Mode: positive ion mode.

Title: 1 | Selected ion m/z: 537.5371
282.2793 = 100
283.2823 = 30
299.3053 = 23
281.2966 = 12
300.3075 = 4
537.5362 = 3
[M+H]+ of C34H68N2O2; a weak lead is N-[2-(hexadecanoylamino)ethyl]hexadecanamide, CCCCCCCCCCCCCCCC(=O)NCCNC(=O)CCCCCCCCCCCCCCC or something close to it. Likely class: Fatty Acyls. (p = 0.68). Eluted at 11.9 min.
Assigned peaks: 282.2793 C18H36NO+ | 299.3053 C18H39N2O+ | 537.5362 C34H69N2O2+ precursor
Structure candidates for C34H68N2O2 [M+H]+, most likely first: N-[2-(hexadecanoylamino)ethyl]hexadecanamide, CCCCCCCCCCCCCCCC(=O)NCCNC(=O)CCCCCCCCCCCCCCC 68% | something else 32%

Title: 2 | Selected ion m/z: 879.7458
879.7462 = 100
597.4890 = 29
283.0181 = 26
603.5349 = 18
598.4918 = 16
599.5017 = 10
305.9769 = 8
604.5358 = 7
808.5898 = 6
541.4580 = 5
Best ion formula, uncertain: C57H99O6+. Eluted at 10.0 min.
Assigned peaks: 541.4580 C36H61O3+ | 597.4890 C39H65O4+ | 598.4918 C39H66O4+• | 599.5017 C39H67O4+ | 603.5349 C39H71O4+ | 879.7462 C57H99O6+ precursor

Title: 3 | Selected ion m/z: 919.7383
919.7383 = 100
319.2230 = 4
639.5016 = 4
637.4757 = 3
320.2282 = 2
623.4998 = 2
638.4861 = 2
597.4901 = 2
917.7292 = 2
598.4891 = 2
Best ion formula, uncertain: C57H100NaO7+. Eluted at 9.5 min.
Assigned peaks: 319.2230 C18H32NaO3+ | 598.4891 C37H67NaO4+• | 637.4757 C39H66NaO5+ | 919.7383 C57H100NaO7+ precursor

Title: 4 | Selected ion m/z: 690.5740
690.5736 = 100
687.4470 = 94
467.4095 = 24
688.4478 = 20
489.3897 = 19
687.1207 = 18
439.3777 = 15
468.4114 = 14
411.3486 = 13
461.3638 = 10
The ion is C41H78NaO6+. What was isolated is the M+1 isotope of that ion. Eluted at 11.8 min.

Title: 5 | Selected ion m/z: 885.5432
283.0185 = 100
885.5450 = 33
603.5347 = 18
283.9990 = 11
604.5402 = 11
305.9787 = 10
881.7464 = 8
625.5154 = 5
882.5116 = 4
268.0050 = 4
Ion C45H83NaO13P+, likely [M+Na]+ of C45H83O13P; structure open. Likely class: Glycerophospholipids. A better scan would help confirm this. (p = 0.90). Eluted at 9.9 min.
Assigned peaks: 283.0185 C6H13NaO9P+ | 603.5347 C39H71O4+ | 885.5450 C45H83NaO13P+ precursor

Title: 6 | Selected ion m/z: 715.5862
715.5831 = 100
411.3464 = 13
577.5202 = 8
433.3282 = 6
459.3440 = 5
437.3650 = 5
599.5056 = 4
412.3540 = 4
Best ion formula, uncertain: C43H80NaO6+. (p = 0.61). Eluted at 12.1 min.
Assigned peaks: 411.3464 C25H47O4+ | 459.3440 C27H48NaO4+ | 577.5202 C37H69O4+ | 715.5831 C43H80NaO6+ precursor

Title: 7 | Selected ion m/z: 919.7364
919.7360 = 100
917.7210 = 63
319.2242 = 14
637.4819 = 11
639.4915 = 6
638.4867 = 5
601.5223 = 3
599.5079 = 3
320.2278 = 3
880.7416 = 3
Best ion formula, uncertain: C57H100NaO7+. Eluted at 10.8 min.

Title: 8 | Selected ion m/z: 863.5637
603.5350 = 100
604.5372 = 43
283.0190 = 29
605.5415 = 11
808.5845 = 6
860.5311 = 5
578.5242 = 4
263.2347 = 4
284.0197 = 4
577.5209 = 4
Ion C45H84O13P+, likely [M+H]+ of C45H83O13P; structure open. (p = 0.81). Eluted at 9.9 min.
Assigned peaks: 283.0190 C8H12O9P+ | 603.5350 C39H71O4+

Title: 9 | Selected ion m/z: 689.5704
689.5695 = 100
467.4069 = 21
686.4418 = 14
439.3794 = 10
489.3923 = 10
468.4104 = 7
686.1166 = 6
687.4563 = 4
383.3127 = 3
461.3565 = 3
Ion C41H78NaO6+, likely [M+Na]+ of C41H78O6; structure open. Eluted at 11.7 min.

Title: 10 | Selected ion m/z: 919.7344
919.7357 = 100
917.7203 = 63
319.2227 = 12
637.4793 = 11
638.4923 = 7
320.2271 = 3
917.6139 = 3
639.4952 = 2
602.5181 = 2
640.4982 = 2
Best ion formula, uncertain: C57H100NaO7+. Eluted at 10.8 min.

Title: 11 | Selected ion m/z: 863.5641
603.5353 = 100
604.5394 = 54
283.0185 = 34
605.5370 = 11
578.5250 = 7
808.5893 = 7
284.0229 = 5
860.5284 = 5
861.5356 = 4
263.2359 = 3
Ion C45H84O13P+, likely [M+H]+ of C45H83O13P; structure open. (p = 0.80). Eluted at 9.8 min.
Assigned peaks: 603.5353 C39H71O4+ | 604.5394 C39H72O4+•

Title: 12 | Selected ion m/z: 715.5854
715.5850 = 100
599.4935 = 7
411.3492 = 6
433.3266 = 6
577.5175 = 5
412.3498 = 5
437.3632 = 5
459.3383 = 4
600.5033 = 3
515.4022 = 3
The ion is C43H80NaO6+. A better scan would help confirm this. Eluted at 12.1 min.

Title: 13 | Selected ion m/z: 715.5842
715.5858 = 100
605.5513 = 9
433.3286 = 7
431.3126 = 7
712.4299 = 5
Ion C43H80NaO6+, likely [M+Na]+ of C43H80O6; structure open. Likely class: Glycerolipids. A better scan would help confirm this. (p = 0.90). Eluted at 12.4 min.
Assigned peaks: 431.3126 C25H44NaO4+ | 605.5513 C39H73O4+ | 715.5858 C43H80NaO6+ precursor

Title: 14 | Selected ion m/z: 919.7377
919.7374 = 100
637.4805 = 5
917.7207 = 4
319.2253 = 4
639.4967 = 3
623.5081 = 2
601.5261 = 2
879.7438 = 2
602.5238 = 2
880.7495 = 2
Ion C57H100NaO7+, likely [M+Na]+ of C57H100O7; structure open. Likely class: Glycerolipids. (p = 0.88). Eluted at 10.0 min.
Assigned peaks: 319.2253 C20H31O3+ | 601.5261 C41H70NaO+ | 879.7438 C57H99O6+ | 919.7374 C57H100NaO7+ precursor

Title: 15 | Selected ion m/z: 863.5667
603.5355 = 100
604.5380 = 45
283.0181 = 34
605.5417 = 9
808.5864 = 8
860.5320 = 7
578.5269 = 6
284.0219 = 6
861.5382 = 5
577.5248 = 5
Ion C45H84O13P+, likely [M+H]+ of C45H83O13P; structure open. (p = 0.81). Eluted at 9.8 min.
Assigned peaks: 603.5355 C39H71O4+

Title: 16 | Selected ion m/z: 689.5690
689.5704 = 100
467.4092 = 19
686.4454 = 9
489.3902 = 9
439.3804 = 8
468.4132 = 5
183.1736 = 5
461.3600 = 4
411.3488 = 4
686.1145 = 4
Ion C41H78NaO6+, likely [M+Na]+ of C41H78O6; structure open. Eluted at 11.7 min.

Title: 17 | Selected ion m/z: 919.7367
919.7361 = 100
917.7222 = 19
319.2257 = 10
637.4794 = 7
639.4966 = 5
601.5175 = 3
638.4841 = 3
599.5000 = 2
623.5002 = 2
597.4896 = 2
Best ion formula, uncertain: C57H100NaO7+. Likely class: Glycerolipids. (p = 0.90). Eluted at 10.5 min.
Assigned peaks: 319.2257 C20H31O3+ | 919.7361 C57H100NaO7+ precursor

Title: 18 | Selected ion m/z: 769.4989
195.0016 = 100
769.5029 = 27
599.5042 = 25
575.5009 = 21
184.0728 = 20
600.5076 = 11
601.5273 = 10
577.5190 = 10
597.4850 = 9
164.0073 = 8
Ion C40H75NaO10P+, likely [M+Na]+ of C40H75O10P; structure open. Likely class: Glycerophospholipids. (p = 0.82). Eluted at 10.0 min.
Assigned peaks: 195.0016 C3H9NaO6P+ | 577.5190 C37H69O4+ | 599.5042 C39H67O4+ | 601.5273 C36H74O4P+ | 769.5029 C40H75NaO10P+ precursor

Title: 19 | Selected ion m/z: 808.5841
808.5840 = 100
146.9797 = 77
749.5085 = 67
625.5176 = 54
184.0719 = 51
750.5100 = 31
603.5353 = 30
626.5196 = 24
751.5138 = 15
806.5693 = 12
The ion is C44H84NNaO8P+. Likely class: Glycerophospholipids. A better scan would help confirm this. (p = 0.92). Eluted at 10.4 min.
Assigned peaks: 749.5085 C41H75NaO8P+ | 808.5840 C44H84NNaO8P+ precursor

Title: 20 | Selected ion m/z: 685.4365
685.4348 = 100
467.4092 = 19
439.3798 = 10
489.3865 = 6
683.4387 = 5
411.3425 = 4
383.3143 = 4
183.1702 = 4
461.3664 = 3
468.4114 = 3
Best ion formula, uncertain: C42H63NaO4P+. Another ion of the same compound would help confirm this. Eluted at 11.7 min.

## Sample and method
MS platform: maXis
Method: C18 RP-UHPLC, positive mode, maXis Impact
Run type: blank
Title: GFOP - Food - Plate23 candy complex
Accession: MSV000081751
